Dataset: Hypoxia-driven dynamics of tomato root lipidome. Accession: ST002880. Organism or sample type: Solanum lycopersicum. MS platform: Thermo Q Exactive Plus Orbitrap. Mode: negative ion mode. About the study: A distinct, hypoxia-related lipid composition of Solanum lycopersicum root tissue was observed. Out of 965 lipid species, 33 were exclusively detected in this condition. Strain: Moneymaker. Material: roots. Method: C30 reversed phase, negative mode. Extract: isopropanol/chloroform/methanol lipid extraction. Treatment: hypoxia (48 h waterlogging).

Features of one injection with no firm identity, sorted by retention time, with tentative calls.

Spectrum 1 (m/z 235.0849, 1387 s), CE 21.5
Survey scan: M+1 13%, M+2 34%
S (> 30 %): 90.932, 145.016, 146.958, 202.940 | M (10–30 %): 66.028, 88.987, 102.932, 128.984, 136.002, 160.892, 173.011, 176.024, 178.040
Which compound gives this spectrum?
Reads as inorganic or metal-containing ion. A better scan would help confirm this.

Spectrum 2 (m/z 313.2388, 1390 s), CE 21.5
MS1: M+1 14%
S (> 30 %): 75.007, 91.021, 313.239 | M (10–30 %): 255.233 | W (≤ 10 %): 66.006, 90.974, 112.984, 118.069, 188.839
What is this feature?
C18H33O4-; most likely C18H34O4 as [M-H]-. No structure assigned. Some main peaks are unassigned, so the spectrum may be mixed.

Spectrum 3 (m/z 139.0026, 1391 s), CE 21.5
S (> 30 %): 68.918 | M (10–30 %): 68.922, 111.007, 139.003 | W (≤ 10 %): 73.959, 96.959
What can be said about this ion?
Reads as inorganic or metal-containing ion. The spectrum may be mixed.

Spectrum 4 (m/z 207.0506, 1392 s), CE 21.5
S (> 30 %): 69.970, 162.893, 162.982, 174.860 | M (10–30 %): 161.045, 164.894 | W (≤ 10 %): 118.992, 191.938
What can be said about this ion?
Reads as inorganic or metal-containing ion. The spectrum may be mixed.

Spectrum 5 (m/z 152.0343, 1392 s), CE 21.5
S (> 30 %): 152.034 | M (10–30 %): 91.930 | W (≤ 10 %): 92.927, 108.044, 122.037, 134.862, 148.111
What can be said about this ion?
Reads as inorganic or metal-containing ion. A better scan would help confirm this.

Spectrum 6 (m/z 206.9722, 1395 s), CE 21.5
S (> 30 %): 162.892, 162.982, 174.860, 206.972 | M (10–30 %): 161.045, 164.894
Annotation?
Reads as inorganic or metal-containing ion. The spectrum may be mixed.

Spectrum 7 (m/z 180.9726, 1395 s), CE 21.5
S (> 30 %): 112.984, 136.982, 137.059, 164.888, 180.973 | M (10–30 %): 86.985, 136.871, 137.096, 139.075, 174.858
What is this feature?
Reads as inorganic or metal-containing ion. The spectrum may be mixed.

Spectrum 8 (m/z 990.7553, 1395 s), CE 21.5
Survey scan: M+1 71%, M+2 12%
S (> 30 %): 279.233 [C18H31O2-], 990.749 [precursor] | M (10–30 %): 269.250 | W (≤ 10 %): 70.981, 102.122, 110.088, 255.235, 279.209, 334.180, 385.889, 405.240 [C20H38O6P-], 695.832, 728.521 [C40H75NO8P-], 758.165
Annotation?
C58H105NO9P-; most likely C58H106NO9P as [M-H]-. No structure assigned. Likely class: Glycerophospholipids.
Structure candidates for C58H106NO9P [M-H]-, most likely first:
  CCCCCC=CCC=CCCCCCCCC(=O)NCCOP(=O)(O)OCC(COC(=O)CCCCCCCCCCCCCCCC)OC(=O)CCCCCCCC=CCC=CCCCCC (30%)
  CCCCCC=CCC=CCCCCCCCC(=O)NCCOP(=O)(O)OCC(COC(=O)CCCCCCCC=CCC=CCCCCC)OC(=O)CCCCCCCCCCCCCCCC (20%)
  not listed (50%)

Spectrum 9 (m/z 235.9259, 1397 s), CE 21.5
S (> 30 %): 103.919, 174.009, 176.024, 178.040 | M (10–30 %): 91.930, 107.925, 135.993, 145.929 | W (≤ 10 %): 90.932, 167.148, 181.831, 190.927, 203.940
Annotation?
Reads as inorganic or metal-containing ion. A better scan would help confirm this. The spectrum may be mixed.

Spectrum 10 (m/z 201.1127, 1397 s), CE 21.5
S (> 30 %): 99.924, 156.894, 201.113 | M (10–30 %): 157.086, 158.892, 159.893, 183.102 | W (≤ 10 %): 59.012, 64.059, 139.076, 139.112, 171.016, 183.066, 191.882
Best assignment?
Tentative composition C10H17O4-. A better scan would help confirm this. The spectrum may be mixed.

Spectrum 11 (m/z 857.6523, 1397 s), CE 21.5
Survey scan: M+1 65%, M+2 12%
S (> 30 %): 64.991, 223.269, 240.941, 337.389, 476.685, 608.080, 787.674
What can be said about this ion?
Tentative composition C52H89O9-. A better scan would help confirm this. Some main peaks are unassigned, so the spectrum may be mixed.

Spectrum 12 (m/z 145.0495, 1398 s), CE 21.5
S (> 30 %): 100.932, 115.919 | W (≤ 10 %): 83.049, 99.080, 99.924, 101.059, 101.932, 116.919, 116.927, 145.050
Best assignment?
Reads as inorganic or metal-containing ion. The spectrum may be mixed.

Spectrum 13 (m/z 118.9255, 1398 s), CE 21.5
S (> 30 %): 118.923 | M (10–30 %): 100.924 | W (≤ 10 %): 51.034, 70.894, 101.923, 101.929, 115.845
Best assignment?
Reads as inorganic or metal-containing ion. The spectrum may be mixed.

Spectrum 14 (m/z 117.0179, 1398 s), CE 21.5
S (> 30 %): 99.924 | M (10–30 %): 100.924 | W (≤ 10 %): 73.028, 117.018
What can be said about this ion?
Reads as inorganic or metal-containing ion. The spectrum may be mixed.

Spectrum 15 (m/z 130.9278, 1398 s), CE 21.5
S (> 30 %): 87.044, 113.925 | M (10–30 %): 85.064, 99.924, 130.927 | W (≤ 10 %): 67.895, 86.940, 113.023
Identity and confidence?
Reads as inorganic or metal-containing ion. The spectrum may be mixed.
